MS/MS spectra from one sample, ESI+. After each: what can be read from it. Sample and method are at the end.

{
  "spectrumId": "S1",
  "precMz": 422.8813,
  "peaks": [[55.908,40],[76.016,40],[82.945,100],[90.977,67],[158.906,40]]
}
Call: Likely inorganic or metal-containing ion. Retention 8.6 min. Collision energy 50.

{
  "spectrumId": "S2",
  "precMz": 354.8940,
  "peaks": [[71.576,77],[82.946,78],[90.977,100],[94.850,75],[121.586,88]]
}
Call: Likely inorganic or metal-containing ion. Retention 8.6 min. Collision energy 50.

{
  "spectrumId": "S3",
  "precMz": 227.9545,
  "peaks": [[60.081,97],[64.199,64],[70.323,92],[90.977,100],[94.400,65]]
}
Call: Likely inorganic or metal-containing ion. A better scan would help confirm this. The spectrum may be mixed. Retention 8.6 min. Collision energy 50.

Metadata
Instrument: Thermo Orbitrap Exploris 240
Run type: pooled QC
Sample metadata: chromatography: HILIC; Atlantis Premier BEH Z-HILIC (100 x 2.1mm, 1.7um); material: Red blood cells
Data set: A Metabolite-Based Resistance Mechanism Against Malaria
